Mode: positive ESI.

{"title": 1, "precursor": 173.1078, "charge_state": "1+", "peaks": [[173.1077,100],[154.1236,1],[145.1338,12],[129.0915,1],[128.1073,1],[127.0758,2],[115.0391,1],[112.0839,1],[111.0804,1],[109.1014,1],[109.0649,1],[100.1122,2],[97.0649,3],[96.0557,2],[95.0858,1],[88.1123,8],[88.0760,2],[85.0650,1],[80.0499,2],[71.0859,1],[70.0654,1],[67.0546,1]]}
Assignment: The ion is C11H13N2+. This scan alone may not settle the call. Retention 2.2 min.

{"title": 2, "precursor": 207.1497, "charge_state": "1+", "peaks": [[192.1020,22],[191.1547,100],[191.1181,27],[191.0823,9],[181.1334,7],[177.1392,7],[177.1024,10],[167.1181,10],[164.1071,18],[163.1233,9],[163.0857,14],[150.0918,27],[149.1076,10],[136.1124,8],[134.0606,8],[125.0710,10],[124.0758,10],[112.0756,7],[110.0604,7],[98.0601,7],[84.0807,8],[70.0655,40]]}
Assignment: Best ion formula, uncertain: C12H19N2O+. This scan alone may not settle the call. Retention 2.2 min.

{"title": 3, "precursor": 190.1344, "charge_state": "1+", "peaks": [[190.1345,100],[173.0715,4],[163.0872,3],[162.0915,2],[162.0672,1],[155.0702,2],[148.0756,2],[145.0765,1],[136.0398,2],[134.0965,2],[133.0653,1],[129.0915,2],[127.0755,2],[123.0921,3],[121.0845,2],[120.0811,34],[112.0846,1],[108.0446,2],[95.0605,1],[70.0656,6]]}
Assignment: Likely formula C11H15N3 ([M+H]+, ion C11H16N3+). This scan alone may not settle the call. (p = 0.73). Retention 2.2 min.
Peak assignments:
m/z 190.1345 precursor
m/z 145.0765 C9H9N2+
m/z 134.0965 C9H12N+
m/z 123.0921 C7H11N2+
m/z 120.0811 C8H10N+
m/z 70.0656 C4H8N+

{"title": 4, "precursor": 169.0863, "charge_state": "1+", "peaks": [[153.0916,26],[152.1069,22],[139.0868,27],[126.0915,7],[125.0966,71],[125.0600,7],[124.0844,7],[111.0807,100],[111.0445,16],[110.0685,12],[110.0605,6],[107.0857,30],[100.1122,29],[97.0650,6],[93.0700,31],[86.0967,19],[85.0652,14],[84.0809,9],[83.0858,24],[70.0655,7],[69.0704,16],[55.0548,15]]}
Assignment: Losses from the precursor: CO2 to 125.0966, C3H2O3 to 83.0858. Fragments with one fitting formula: 153.0916 C9H13O2+, 139.0868 C7H11N2O+, 125.0966 C8H13O+, 125.0600 C7H9O2+, 111.0807 C7H11O+, 111.0445 C6H7O2+, 110.0605 C6H8NO+, 107.0857 C8H11+, 97.0650 C6H9O+, 93.0700 C7H9+, 85.0652 C5H9O+, 83.0858 C6H11+, 69.0704 C5H9+, 55.0548 C4H7+. Retention 2.2 min.

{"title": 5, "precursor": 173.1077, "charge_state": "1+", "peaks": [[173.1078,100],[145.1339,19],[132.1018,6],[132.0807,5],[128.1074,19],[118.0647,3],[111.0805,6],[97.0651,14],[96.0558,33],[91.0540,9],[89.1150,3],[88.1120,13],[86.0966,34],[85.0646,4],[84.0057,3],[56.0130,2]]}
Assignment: Best ion formula, uncertain: C11H13N2+. This scan alone may not settle the call. Retention 2.2 min.

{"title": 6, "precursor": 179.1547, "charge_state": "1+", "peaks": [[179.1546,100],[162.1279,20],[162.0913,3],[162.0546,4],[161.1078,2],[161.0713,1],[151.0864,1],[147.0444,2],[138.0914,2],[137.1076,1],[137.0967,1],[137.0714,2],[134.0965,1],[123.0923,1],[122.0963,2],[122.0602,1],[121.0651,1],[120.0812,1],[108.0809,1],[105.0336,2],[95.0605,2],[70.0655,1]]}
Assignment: Best ion formula, uncertain: C11H19N2+. (p = 0.77). Retention 2.2 min.
Peak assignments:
m/z 179.1546 precursor
m/z 162.1279 C11H16N+
m/z 137.1076 C8H13N2+
m/z 134.0965 C9H12N+
m/z 123.0923 C7H11N2+
m/z 122.0963 C8H12N+
m/z 120.0812 C8H10N+
m/z 108.0809 C7H10N+
m/z 95.0605 C5H7N2+
m/z 70.0655 C4H8N+

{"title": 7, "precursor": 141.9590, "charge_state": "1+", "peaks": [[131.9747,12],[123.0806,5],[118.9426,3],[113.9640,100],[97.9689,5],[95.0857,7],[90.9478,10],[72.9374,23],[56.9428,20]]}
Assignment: Likely iron adduct ion: FeC3H4NO2+. (p = 0.97). Retention 2.2 min.

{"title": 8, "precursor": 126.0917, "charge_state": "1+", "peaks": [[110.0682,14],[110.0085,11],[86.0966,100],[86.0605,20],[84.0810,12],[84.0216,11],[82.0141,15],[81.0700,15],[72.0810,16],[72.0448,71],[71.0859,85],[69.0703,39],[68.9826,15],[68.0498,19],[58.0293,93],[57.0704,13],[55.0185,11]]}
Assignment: Best ion formula, uncertain: C7H12NO+. (p = 0.80). Retention 2.2 min.
Peak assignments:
m/z 86.0605 C4H8NO+
m/z 84.0810 C5H10N+
m/z 81.0700 C6H9+
m/z 72.0810 C4H10N+
m/z 72.0448 C3H6NO+
m/z 71.0859 C5H11+
m/z 69.0703 C5H9+
m/z 68.0498 C4H6N+
m/z 58.0293 C2H4NO+
m/z 57.0704 C4H9+
m/z 55.0185 C3H3O+

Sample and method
Species: Homo sapiens
Mass spectrometer: Q Exactive
Sample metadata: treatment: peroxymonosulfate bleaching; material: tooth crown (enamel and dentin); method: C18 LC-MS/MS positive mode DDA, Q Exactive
Dataset: phase 3 300 human teeth samples
